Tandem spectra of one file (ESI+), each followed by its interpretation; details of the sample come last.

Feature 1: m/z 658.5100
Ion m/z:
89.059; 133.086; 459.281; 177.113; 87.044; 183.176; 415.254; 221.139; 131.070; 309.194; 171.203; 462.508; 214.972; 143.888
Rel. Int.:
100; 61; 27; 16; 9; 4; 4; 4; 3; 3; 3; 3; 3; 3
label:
C4H9O2+; C6H13O3+; C20H43O11+; C8H17O4+; C4H7O2+; -; -; -; -; -; -; -; -; -
Call: C33H72NO11+; most likely C33H68O11 as [M+NH4]+. No structure assigned. Class: Organooxygen compounds. Retention 9.4 min.
Possible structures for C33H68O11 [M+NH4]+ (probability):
  C13-Alcohol-10-ethoxylate, CCCCCCCCCCCCCOCCOCCOCCOCCOCCOCCOCCOCCOCCOCCO (0.23)
  CCCCCCCCCCCC(C)OCCOCCOCCOCCOCCOCCOCCOCCOCCOCCO (0.20)
  CC(C)CCCCCCCCCCOCCOCCOCCOCCOCCOCCOCCOCCOCCOCCO (0.05)
  other (0.52)

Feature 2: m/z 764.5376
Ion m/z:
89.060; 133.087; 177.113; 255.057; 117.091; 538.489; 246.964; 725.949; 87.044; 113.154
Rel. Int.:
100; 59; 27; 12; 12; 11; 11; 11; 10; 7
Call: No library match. Formula: undetermined. Small ions: 117.091 C6H13O2+, 89.060 C4H9O2+, 87.044 C4H7O2+. Commonly read as 89.060 (polyethylene glycol unit), though other structures fit. Retention 9.4 min.

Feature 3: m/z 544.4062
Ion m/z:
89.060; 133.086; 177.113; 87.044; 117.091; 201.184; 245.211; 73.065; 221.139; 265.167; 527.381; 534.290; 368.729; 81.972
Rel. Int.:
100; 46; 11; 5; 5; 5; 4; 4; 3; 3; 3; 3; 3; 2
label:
C4H9O2+; C6H13O3+; C8H17O4+; C4H7O2+; C6H13O2+; C12H25O2+; C14H29O3+; -; -; -; -; -; -; -
Call: [M+NH4]+ of C26H54O10; best candidate, uncertain: CCCCCCCCOCCOCCOCCOCCOCCOCCOCCOCCOCCO. Class: Organooxygen compounds. Retention 9.4 min.
Possible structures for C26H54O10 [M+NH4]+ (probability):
  CCCCCCCCOCCOCCOCCOCCOCCOCCOCCOCCOCCO (0.66)
  CCCCC(CC)COCCOCCOCCOCCOCCOCCOCCOCCOCCO (0.04)
  other (0.30)

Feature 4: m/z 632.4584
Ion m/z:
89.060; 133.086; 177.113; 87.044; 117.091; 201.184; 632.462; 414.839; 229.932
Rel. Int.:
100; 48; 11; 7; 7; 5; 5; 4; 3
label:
C4H9O2+; C6H13O3+; C8H17O4+; C4H7O2+; C6H13O2+; C12H25O2+; precursor; -; -
Call: [M+NH4]+ of C30H62O12; best candidate, uncertain: CCCCCCCCOCCOCCOCCOCCOCCOCCOCCOCCOCCOCCOCCO. Retention 9.4 min.
Possible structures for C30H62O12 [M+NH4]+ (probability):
  CCCCCCCCOCCOCCOCCOCCOCCOCCOCCOCCOCCOCCOCCO (0.61)
  other (0.39)

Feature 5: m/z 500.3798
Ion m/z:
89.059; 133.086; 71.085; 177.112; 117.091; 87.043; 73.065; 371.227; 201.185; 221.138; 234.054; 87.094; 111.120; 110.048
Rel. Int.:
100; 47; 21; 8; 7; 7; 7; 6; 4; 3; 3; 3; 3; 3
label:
C4H9O2+; C6H13O3+; C5H11+; C8H17O4+; C6H13O2+; C4H7O2+; C4H9O+; C16H35O9+; -; -; -; -; -; -
Call: [M+NH4]+ of C24H50O9; best candidate, uncertain: CCCCCCCCOCCOCCOCCOCCOCCOCCOCCOCCO. Retention 9.4 min.
Possible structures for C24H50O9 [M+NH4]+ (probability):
  CCCCCCCCOCCOCCOCCOCCOCCOCCOCCOCCO (0.64)
  other (0.36)

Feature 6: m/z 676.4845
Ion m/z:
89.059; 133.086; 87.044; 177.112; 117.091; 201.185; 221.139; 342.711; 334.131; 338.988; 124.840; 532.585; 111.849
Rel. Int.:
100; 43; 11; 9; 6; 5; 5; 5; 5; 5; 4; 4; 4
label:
C4H9O2+; C6H13O3+; C4H7O2+; C8H17O4+; C6H13O2+; C12H25O2+; C10H21O5+; -; -; -; -; -; -
Call: [M+NH4]+ of C32H66O13; best candidate, uncertain: CCCCCCCCOCCOCCOCCOCCOCCOCCOCCOCCOCCOCCOCCOCCO. Retention 9.4 min.
Possible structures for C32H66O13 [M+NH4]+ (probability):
  CCCCCCCCOCCOCCOCCOCCOCCOCCOCCOCCOCCOCCOCCOCCO (0.69)
  other (0.31)

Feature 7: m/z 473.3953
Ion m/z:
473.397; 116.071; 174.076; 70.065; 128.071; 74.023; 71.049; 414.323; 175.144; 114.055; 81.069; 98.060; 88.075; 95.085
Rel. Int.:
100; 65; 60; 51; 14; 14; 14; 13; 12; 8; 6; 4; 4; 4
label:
precursor; C5H10NO2+; C7H12NO4+; C4H8N+; C6H10NO2+; C2H4NO2+; C4H7O+; -; C8H19N2O2+; C5H8NO2+; C6H9+; C5H8NO+; C4H10NO+; C7H11+
Call: Ion formula probably C26H53N2O5+. Retention 9.4 min.

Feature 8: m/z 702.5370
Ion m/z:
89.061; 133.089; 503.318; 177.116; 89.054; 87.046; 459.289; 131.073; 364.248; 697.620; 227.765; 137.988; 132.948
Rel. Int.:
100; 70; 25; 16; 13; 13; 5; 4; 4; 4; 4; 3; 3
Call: Ion formula probably C35H76NO12+. Much of the strong signal is not assigned to this ion. Retention 9.4 min.

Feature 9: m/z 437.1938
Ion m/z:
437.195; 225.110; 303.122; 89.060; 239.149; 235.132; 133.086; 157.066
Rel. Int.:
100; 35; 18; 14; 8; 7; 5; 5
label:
precursor; C10H18NaO4+; C17H19O5+; -; C10H23O6+; -; -; -
Call: Ion formula probably C24H30NaO6+. Retention 9.4 min.
Possible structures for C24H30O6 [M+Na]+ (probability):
  Dimethyldibenzylidene sorbitol, Cc1ccc(C2OC3COC(c4ccc(C)c(C)c4)OC3C(C(O)CO)O2)cc1C (0.16)
  CCc1ccc(C2OC3COC(c4ccc(CC)cc4)OC3C(C(O)CO)O2)cc1 (0.08)
  Cc1ccc(C2OCC(C3OC(c4ccc(C)c(C)c4)OC3C(O)CO)O2)cc1C (0.05)
  other (0.71)

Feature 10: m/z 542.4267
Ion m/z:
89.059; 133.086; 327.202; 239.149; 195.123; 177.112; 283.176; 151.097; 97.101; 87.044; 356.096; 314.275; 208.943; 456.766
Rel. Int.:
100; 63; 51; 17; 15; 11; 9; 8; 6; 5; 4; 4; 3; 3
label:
C4H9O2+; C6H13O3+; C14H31O8+; C10H23O6+; C8H19O5+; C8H17O4+; C12H27O7+; C6H15O4+; C7H13+; C4H7O2+; -; -; -; -
Call: C27H60NO9+; most likely C27H56O9 as [M+NH4]+. No structure assigned. Retention 9.4 min.
Possible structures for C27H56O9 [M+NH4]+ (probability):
  CCCCCCCCCCCOCCOCCOCCOCCOCCOCCOCCOCCO (0.14)
  other (0.86)

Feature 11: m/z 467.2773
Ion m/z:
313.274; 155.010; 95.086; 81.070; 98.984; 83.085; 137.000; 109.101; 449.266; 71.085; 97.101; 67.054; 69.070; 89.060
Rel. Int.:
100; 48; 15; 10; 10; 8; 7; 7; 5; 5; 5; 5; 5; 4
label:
C19H37O3+; C3H8O5P+; C7H11+; C6H9+; H4O4P+; C6H11+; C3H6O4P+; C8H13+; C22H42O7P+; C5H11+; C7H13+; C5H7+; C5H9+; C4H9O2+
Call: Ion formula probably C22H44O8P+. Retention 9.5 min.

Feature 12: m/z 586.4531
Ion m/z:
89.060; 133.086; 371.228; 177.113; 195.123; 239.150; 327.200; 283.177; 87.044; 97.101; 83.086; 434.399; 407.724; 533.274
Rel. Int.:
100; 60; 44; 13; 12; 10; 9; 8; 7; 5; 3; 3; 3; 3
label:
C4H9O2+; C6H13O3+; C16H35O9+; C8H17O4+; C8H19O5+; C10H23O6+; C14H31O8+; -; C4H7O2+; C7H13+; -; -; -; -
Call: C29H64NO10+; most likely C29H60O10 as [M+NH4]+. No structure assigned. Retention 9.5 min.

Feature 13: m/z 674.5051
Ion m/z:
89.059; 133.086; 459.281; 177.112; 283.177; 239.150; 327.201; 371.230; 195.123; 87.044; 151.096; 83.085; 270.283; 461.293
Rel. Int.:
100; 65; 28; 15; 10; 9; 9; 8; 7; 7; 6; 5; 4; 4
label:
C4H9O2+; C6H13O3+; C20H43O11+; C8H17O4+; -; -; C14H31O8+; -; C8H19O5+; C4H7O2+; C6H15O4+; C6H11+; -; -
Call: Ion formula probably C33H72NO12+. Retention 9.5 min.
Possible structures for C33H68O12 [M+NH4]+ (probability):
  CCCCCCCCCCCOCCOCCOCCOCCOCCOCCOCCOCCOCCOCCOCCO (0.24)
  other (0.76)

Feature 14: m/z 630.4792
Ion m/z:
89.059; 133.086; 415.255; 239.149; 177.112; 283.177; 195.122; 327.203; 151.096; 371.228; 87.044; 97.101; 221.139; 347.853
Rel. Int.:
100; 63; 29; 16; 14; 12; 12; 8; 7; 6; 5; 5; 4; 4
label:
C4H9O2+; C6H13O3+; C18H39O10+; C10H23O6+; C8H17O4+; C15H25NO4+•; C8H19O5+; -; C6H15O4+; C16H35O9+; C4H7O2+; C7H13+; -; -
Call: C31H68NO11+; most likely C31H64O11 as [M+NH4]+. No structure assigned. Retention 9.5 min.
Possible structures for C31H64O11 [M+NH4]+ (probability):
  CCCCCCCCCCCOCCOCCOCCOCCOCCOCCOCCOCCOCCOCCO (0.35)
  CCCCCC(CCCCC)OCCOCCOCCOCCOCCOCCOCCOCCOCCOCCO (0.07)
  other (0.58)

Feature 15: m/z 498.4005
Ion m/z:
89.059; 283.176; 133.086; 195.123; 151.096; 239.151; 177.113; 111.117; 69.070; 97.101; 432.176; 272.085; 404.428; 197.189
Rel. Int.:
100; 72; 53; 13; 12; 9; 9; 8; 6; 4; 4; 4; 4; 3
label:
C4H9O2+; -; C6H13O3+; C8H19O5+; C6H15O4+; -; C8H17O4+; C8H15+; C5H9+; C7H13+; -; -; -; -
Call: Ion formula probably C25H56NO8+. Retention 9.5 min.
Possible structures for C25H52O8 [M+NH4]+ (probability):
  OCCCCCCCCCCCCCOCCOCCOCCOCCOCCOCCO (in silico) (0.09)
  CCCCCCCCCCCC(O)COCCOCCOCCOCCOCCOCCO (in silico) (0.03)
  other (0.88)

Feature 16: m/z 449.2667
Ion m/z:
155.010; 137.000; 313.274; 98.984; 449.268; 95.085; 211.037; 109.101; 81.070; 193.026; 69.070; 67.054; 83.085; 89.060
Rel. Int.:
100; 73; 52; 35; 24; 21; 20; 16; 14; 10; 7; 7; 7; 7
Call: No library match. Tentative formulas, best first: C22H42O7P+ 0.56. If right, neutral C22H41O7P, [M+H]+. Under C22H42O7P+: fragments: 313.274 C19H37O3+, 211.037 C6H12O6P+, 193.026 C6H10O5P+, 155.010 C3H8O5P+, 137.000 C3H6O4P+, 109.101 C8H13+, 98.984 H4O4P+, 95.085 C7H11+, 89.060 C4H9O2+, 83.085 C6H11+, 81.070 C6H9+, 69.070 C5H9+, 67.054 C5H7+. Retention 9.5 min.

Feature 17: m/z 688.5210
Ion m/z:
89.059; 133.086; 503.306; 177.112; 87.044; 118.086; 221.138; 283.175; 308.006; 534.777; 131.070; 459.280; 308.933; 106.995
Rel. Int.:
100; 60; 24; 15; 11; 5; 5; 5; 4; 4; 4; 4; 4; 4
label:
C4H9O2+; C6H13O3+; C22H47O12+; C8H17O4+; C4H7O2+; -; C10H21O5+; C12H27O7+; -; -; C6H11O3+; -; -; -
Call: C34H74NO12+; most likely C34H70O12 as [M+NH4]+. No structure assigned. Retention 9.5 min.
Possible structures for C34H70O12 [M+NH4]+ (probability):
  CCCCCCCCCCCCOCCOCCOCCOCCOCCOCCOCCOCCOCCOCCOCCO (0.36)
  CCCCCCCCCCC(C)OCCOCCOCCOCCOCCOCCOCCOCCOCCOCCOCCO (in silico) (0.04)
  other (0.60)

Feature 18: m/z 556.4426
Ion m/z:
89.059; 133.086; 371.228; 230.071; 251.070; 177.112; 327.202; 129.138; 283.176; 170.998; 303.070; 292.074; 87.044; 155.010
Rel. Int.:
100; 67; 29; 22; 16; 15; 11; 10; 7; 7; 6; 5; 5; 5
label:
C4H9O2+; C6H13O3+; C16H35O9+; -; -; C8H17O4+; C14H31O8+; -; -; -; -; -; C4H7O2+; -
Call: [M+NH4]+ of C28H58O9; probably Octaethylene glycol monododecyl ether, CCCCCCCCCCCCOCCOCCOCCOCCOCCOCCOCCOCCO or a near isomer. Retention 9.6 min.
Possible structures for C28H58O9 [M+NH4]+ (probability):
  Octaethylene glycol monododecyl ether, CCCCCCCCCCCCOCCOCCOCCOCCOCCOCCOCCOCCO (0.71)
  other (0.29)

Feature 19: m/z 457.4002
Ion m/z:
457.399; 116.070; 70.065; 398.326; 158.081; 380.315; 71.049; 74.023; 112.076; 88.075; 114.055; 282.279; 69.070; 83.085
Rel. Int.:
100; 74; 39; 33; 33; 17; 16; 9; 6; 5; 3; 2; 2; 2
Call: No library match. Tentative formulas, best first: C26H53N2O4+ 0.70. If right, neutral C26H52N2O4, [M+H]+. Under C26H53N2O4+: fragment formulas: 398.326 C23H44NO4+, 380.315 C23H42NO3+, 158.081 C7H12NO3+, 116.070 C5H10NO2+, 114.055 C5H8NO2+, 112.076 C6H10NO+, 88.075 C4H10NO+, 74.023 C2H4NO2+, 71.049 C4H7O+, 70.065 C4H8N+. Mass differences fit C3H9N to 398.326. Retention 9.6 min.

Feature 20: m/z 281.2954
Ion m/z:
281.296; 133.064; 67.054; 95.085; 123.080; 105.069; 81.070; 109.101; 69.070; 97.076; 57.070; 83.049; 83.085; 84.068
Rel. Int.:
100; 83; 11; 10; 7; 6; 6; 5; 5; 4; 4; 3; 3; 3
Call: Ion formula probably C18H37N2+. This ion alone may not settle the call. Retention 9.6 min.

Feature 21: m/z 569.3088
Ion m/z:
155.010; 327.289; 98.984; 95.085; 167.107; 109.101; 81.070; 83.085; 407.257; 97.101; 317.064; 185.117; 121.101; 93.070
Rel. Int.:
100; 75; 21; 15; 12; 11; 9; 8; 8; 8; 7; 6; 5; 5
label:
C3H8O5P+; C20H39O3+; H4O4P+; C7H11+; C10H15O2+; C8H13+; C6H9+; C6H11+; C20H40O6P+; C7H13+; C9H18O10P+; C10H17O3+; C9H13+; C7H9+
Call: Tentatively the lipid LPI 17:0 (C26H51O12P, [M+H-H2O]+). Retention 9.6 min.

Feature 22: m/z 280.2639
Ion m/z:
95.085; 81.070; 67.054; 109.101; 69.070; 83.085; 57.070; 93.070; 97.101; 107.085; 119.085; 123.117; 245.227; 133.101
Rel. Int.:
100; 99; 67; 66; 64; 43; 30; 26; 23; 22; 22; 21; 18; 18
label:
C7H11+; C6H9+; C5H7+; C8H13+; C5H9+; C6H11+; C4H9+; C7H9+; C7H13+; C8H11+; C9H11+; C9H15+; C18H29+; C10H13+
Call: Composition C18H34NO+; not identified further. Retention 9.6 min.

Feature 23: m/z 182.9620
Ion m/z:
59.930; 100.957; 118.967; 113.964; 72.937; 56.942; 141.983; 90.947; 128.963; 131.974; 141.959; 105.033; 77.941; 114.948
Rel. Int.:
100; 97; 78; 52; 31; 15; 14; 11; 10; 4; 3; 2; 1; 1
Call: Reads as inorganic or metal-containing ion. Retention 9.6 min.

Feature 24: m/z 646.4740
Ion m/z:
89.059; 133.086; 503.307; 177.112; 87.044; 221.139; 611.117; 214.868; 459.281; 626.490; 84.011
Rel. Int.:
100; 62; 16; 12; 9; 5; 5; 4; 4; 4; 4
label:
C4H9O2+; C6H13O3+; C22H47O12+; C8H17O4+; C4H7O2+; -; -; -; -; -; -
Call: [M+NH4]+ of C31H64O12; best candidate, uncertain: CCCCCCCCCOCCOCCOCCOCCOCCOCCOCCOCCOCCOCCOCCO. Retention 9.7 min.
Possible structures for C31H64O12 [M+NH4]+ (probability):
  CCCCCCCCCOCCOCCOCCOCCOCCOCCOCCOCCOCCOCCOCCO (0.68)
  other (0.32)

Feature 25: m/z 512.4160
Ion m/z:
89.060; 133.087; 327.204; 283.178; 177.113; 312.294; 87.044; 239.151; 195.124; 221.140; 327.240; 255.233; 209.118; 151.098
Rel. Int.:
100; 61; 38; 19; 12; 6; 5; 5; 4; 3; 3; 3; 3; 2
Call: Composition C26H58NO8+; not identified further. This scan alone may not settle the call. Retention 9.7 min.

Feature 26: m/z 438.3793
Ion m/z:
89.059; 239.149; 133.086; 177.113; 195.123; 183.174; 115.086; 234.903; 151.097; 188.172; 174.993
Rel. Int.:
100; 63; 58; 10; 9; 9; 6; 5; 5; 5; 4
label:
-; C10H23O6+; -; -; C8H19O5+; C12H23O+; -; -; C6H15O4+; -; -
Call: C23H52NO6+; most likely C23H48O6 as [M+NH4]+. No structure assigned. Retention 9.7 min.
Possible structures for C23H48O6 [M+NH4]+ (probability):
  2-[2-[2-[2-(2-tridecoxyethoxy)ethoxy]ethoxy]ethoxy]ethanol, CCCCCCCCCCCCCOCCOCCOCCOCCOCCO (0.13)
  CCCCCCCCCCCC(C)OCCOCCOCCOCCOCCO (in silico) (0.08)
  CCCCCCCC(CCCCC)OCCOCCOCCOCCOCCO (0.03)
  other (0.76)

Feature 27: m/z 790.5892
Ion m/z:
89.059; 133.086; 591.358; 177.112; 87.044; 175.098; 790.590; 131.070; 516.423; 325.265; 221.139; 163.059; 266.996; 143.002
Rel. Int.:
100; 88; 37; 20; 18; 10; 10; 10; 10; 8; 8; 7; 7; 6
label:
C4H9O2+; C6H13O3+; C26H55O14+; C8H17O4+; C4H7O2+; -; precursor; C6H11O3+; -; -; C10H21O5+; -; -; -
Call: C39H84NO14+; most likely C39H80O14 as [M+NH4]+. No structure assigned. Class: Organooxygen compounds. Retention 9.8 min.
Possible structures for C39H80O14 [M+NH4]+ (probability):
  CCCCCCCCCCCCCOCCOCCOCCOCCOCCOCCOCCOCCOCCOCCOCCOCCOCCO (0.30)
  CCCCCCCCCCCC(C)OCCOCCOCCOCCOCCOCCOCCOCCOCCOCCOCCOCCOCCO (in silico) (0.04)
  CC(C)CCCCCCCCCCOCCOCCOCCOCCOCCOCCOCCOCCOCCOCCOCCOCCOCCO (0.04)
  other (0.62)

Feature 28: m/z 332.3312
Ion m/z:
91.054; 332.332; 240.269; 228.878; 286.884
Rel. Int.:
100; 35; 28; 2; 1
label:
C7H7+; precursor; C16H34N+; -; -
Call: Tentatively Benzyl-dimethyl-tetradecylammonium, CCCCCCCCCCCCCC[N+](C)(C)Cc1ccccc1 or a related isomer (C23H42N, [M]+). Retention 9.8 min.
Possible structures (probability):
  Benzyl-dimethyl-tetradecylammonium, CCCCCCCCCCCCCC[N+](C)(C)Cc1ccccc1 as [M]+ (0.60)
  Piptamine(antibiotic), CCCCCCCCCCCCCCCN(C)Cc1ccccc1 as [M+H]+ (0.05)
  N-benzylhexadecan-1-amine, CCCCCCCCCCCCCCCCNCc1ccccc1 as [M+H]+ (0.04)
  other (0.31)

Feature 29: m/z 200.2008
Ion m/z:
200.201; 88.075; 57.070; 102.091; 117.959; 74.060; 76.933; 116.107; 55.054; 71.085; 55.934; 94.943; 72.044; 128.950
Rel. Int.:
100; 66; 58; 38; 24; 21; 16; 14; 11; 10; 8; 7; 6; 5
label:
precursor; C4H10NO+; C4H9+; C5H12NO+; -; C3H8NO+; -; C6H14NO+; C4H7+; C5H11+; -; -; C3H6NO+; -
Call: [M+H]+ of C12H25NO; probably Dodecanamide, CCCCCCCCCCCC(N)=O or a near isomer. Retention 9.8 min.
Possible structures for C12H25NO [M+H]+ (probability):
  Dodecanamide, CCCCCCCCCCCC(N)=O (0.74)
  other (0.26)

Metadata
Sample origin: Amycolatopsis japonicum
Acquired on: Orbitrap ID-X
Preparation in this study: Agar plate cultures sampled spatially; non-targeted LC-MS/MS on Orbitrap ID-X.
Setting: agar plate
Study: Spatial Metabolomics of Amycolatopsis japonicum and different soil strain interactions
Repository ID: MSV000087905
